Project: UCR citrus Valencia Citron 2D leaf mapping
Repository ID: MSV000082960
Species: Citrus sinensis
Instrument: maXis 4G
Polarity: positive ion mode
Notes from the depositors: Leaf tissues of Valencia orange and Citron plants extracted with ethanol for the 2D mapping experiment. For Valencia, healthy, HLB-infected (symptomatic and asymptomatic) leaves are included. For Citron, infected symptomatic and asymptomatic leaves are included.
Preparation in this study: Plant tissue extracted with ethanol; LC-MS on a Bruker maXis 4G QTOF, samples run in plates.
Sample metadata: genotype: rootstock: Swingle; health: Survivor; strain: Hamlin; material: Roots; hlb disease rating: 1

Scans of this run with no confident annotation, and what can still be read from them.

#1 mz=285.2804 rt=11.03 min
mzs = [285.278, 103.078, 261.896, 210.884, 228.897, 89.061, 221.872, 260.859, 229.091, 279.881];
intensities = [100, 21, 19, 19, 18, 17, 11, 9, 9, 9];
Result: Best ion formula, uncertain: C18H37O2+. A better scan would help confirm this.

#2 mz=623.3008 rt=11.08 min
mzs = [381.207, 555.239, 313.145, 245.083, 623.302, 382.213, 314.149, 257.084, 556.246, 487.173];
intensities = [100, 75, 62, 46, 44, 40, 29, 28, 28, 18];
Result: Precursor loses C5H8 to 555.239. Likely formula C39H42O7 ([M+H]+, ion C39H43O7+).

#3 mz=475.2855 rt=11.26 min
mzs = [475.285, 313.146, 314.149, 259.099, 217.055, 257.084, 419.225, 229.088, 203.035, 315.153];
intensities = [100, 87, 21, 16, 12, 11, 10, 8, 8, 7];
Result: Precursor loses C4H8 to 419.225. No confident formula. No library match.

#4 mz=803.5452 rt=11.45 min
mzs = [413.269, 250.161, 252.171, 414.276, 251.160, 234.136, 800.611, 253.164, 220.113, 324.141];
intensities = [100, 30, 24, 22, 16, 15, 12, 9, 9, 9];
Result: Best ion formula, uncertain: C48H76NaO8+.

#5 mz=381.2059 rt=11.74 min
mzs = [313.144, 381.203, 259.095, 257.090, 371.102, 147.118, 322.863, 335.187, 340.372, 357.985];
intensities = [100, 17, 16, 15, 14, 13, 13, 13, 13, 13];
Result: Precursor loses C5H8 to 313.144. Low-mass fragments fit 147.118 C11H15+. No confident formula. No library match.

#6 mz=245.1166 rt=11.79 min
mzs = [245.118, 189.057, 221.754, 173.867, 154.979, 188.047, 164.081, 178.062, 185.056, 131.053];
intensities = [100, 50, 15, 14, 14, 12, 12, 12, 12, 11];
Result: Best ion formula, uncertain: C15H17O3+.

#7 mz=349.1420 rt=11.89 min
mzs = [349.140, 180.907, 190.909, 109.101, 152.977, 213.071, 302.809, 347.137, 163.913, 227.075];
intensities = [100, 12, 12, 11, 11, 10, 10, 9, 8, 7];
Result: Best ion formula, uncertain: C20H22NaO4+. This ion alone may not settle the call.

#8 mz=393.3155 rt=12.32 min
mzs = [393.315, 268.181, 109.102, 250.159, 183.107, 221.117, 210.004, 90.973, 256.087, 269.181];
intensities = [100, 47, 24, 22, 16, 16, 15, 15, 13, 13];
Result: Best ion formula, uncertain: C28H41O+. The call may need more than this one scan.

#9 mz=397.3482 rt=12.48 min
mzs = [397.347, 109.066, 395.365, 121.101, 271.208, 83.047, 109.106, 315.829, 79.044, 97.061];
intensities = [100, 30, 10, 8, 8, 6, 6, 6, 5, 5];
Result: Low-mass fragments fit 109.066 C7H9O+. No confident formula. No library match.

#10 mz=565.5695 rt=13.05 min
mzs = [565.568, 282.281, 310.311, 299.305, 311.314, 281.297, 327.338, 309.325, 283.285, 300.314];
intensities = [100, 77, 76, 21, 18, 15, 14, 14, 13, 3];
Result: [M+H]+ of C36H72N2O2; probably N-[2-(hexadecanoylamino)ethyl]octadecanamide, CCCCCCCCCCCCCCCCCC(=O)NCCNC(=O)CCCCCCCCCCCCCCC or a near isomer.
Candidates for C36H72N2O2 [M+H]+, with the chance of each: 73% N-[2-(hexadecanoylamino)ethyl]octadecanamide, CCCCCCCCCCCCCCCCCC(=O)NCCNC(=O)CCCCCCCCCCCCCCC; 27% other

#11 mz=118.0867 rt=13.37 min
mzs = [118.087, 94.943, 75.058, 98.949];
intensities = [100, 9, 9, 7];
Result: Best ion formula, uncertain: C5H12NO2+.

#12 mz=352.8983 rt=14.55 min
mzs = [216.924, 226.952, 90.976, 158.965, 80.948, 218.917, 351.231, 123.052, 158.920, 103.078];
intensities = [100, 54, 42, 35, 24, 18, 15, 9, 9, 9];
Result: Reads as inorganic or metal-containing ion.

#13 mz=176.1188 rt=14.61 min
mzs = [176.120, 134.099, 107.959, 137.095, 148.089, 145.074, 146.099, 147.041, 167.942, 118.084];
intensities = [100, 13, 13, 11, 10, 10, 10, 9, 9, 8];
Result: Precursor loses C2H4 to 148.089. Best ion formula, uncertain: C10H14N3+. A better scan would help confirm this.

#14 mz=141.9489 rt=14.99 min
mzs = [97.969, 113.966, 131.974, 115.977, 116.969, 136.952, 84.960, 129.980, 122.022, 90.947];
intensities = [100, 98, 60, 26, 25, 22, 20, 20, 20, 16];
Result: Reads as inorganic or metal-containing ion.

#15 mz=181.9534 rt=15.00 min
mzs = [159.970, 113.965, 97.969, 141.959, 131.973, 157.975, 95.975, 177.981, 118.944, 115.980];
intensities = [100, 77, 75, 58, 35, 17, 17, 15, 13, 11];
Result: Reads as inorganic or metal-containing ion.
